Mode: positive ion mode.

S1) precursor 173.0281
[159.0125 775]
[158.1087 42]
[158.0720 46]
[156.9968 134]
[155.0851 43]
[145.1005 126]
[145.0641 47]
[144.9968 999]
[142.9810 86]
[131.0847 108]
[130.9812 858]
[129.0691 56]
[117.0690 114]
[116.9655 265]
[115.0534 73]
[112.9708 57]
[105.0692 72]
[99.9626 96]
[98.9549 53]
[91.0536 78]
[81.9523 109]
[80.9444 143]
Likely inorganic or metal-containing ion. A better scan would help confirm this. tR 12.7 min.

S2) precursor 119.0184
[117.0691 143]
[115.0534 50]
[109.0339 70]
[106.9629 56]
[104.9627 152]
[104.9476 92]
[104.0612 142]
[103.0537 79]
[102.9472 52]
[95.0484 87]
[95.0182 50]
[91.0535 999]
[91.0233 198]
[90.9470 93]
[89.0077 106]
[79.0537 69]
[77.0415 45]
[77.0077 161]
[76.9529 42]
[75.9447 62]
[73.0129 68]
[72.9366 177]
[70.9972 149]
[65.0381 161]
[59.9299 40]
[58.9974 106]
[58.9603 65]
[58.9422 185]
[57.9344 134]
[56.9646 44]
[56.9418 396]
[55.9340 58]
Neutral losses: CO to 91.0233, CH2O to 89.0077, C2H2O to 77.0077, C2H4O2 to 58.9974. Formula: undetermined. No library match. tR 12.7 min.

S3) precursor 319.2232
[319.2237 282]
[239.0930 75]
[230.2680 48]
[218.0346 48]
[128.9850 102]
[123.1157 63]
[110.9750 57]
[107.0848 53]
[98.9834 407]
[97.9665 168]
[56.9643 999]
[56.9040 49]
Best ion formula, uncertain: C18H32NaO3+. A better scan would help confirm this. tR 12.7 min.

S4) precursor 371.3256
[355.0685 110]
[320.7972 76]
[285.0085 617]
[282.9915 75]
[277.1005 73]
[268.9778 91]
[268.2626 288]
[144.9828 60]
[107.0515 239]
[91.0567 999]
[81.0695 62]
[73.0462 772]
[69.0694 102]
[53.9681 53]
Best ion formula, uncertain: C21H43N2O3+. Much of the strong signal is not assigned to this ion. tR 12.7 min.

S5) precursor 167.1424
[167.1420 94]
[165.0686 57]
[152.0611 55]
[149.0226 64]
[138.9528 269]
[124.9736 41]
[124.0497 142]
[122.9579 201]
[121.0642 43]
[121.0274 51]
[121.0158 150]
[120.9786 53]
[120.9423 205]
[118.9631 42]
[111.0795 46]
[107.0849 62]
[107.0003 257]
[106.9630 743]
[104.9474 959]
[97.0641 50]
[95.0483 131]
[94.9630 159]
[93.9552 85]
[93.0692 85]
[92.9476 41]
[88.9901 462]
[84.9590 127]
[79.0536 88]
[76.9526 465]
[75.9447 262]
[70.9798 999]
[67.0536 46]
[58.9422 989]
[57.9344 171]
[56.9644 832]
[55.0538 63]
Best ion formula, uncertain: C11H19O+. Another ion of the same compound would help confirm this. Much of the strong signal is not assigned to this ion. tR 12.7 min.

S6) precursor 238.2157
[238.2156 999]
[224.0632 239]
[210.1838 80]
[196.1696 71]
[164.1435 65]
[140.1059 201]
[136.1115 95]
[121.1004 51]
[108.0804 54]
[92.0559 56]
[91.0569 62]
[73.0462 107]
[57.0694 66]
Neutral losses: C2H4 to 210.1838. Low-mass fragments fit 140.1059 C8H14NO+, 136.1115 C9H14N+, 121.1004 C9H13+, 108.0804 C7H10N+, 57.0694 C4H9+. Formula: undetermined. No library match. tR 12.8 min.

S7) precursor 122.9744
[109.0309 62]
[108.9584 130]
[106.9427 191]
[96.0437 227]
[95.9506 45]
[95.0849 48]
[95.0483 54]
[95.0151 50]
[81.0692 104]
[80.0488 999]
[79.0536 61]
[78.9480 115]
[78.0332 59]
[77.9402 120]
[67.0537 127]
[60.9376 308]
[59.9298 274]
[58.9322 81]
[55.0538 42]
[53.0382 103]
Formula: undetermined. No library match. tR 12.8 min.

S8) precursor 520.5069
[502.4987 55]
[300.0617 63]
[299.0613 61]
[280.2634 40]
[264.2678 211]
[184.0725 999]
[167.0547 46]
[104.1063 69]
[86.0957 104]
Low-mass fragments fit 104.1063 C5H14NO+, 86.0957 C5H12N+. Formula: undetermined. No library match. tR 12.8 min.

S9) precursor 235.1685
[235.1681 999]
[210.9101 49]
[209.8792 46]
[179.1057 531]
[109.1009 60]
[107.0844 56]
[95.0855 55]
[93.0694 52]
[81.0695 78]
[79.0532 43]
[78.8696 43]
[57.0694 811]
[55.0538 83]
Neutral losses: C4H8 to 179.1057. Likely 3,5-Ditert-butyl-4-hydroxybenzaldehyde, CC(C)(C)c1cc(C=O)cc(C(C)(C)C)c1O (C15H22O2, [M+H]+). tR 12.8 min.
Candidates for C15H22O2 [M+H]+, with the chance of each: 3,5-Ditert-butyl-4-hydroxybenzaldehyde, CC(C)(C)c1cc(C=O)cc(C(C)(C)C)c1O, p=0.85; 3,5-Di-tert-butylsalicylaldehyde, CC(C)(C)c1cc(C=O)c(O)c(C(C)(C)C)c1, p=0.06; something else, p=0.09

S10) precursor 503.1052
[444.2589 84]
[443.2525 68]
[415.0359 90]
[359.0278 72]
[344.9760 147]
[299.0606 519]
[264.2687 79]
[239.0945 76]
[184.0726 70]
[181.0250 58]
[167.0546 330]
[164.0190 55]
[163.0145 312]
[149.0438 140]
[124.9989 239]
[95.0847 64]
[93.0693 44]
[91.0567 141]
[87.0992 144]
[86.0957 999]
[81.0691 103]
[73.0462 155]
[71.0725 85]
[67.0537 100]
Likely metal adduct ion. tR 12.8 min.

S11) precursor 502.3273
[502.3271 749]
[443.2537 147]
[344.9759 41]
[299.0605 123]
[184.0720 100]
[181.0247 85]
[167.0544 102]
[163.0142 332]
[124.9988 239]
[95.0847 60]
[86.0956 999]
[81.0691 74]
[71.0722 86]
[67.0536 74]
Neutral losses: C3H9N to 443.2537. Likely formula C26H48NO6P ([M+H]+, ion C26H49NO6P+). Class: Glycerophospholipids. tR 12.8 min.

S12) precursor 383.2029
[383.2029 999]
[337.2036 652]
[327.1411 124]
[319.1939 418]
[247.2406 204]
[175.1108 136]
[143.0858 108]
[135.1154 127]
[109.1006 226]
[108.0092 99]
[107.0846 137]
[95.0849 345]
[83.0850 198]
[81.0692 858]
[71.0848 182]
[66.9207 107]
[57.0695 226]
Tentatively Tributyl citrate, CCCCOC(=O)CC(O)(CC(=O)OCCCC)C(=O)OCCCC (C18H32O7, [M+Na]+). A better scan would help confirm this. tR 12.8 min.
Candidates for C18H32O7 [M+Na]+, with the chance of each: Tributyl citrate, CCCCOC(=O)CC(O)(CC(=O)OCCCC)C(=O)OCCCC, p=0.52; something else, p=0.48

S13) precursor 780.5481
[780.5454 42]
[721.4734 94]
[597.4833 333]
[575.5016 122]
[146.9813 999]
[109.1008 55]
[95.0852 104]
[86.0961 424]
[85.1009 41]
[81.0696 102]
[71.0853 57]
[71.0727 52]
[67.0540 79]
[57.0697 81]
Likely formula C42H80NO8P ([M+Na]+, ion C42H80NNaO8P+). Class: Glycerophospholipids. tR 12.9 min.

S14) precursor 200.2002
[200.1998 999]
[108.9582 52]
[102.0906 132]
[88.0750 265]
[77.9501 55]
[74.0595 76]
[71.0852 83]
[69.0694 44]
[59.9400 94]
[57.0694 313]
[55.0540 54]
Likely Dodecanamide, CCCCCCCCCCCC(N)=O or a close isomer (C12H25NO, [M+H]+). tR 12.9 min.
Candidates for C12H25NO [M+H]+, with the chance of each: Dodecanamide, CCCCCCCCCCCC(N)=O, p=0.73; something else, p=0.27

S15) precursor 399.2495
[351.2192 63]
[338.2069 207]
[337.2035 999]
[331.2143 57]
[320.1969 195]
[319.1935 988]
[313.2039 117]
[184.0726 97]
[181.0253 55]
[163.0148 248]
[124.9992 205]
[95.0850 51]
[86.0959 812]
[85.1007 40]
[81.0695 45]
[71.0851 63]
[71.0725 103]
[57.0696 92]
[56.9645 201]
Low-mass fragments fit 95.0850 C7H11+, 86.0959 C5H12N+, 71.0851 C5H11+, 57.0696 C4H9+. Formula: undetermined. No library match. tR 12.9 min.

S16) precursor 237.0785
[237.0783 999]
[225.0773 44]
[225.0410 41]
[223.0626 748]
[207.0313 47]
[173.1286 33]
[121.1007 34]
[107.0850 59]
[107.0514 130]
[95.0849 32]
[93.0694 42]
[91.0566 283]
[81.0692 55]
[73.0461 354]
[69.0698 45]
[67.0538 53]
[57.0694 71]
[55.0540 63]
Likely siloxane background ion. tR 12.9 min.

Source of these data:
MS platform: Orbitrap Fusion Lumos
Run type: blank
Method: C18 HSS T3, positive mode
Data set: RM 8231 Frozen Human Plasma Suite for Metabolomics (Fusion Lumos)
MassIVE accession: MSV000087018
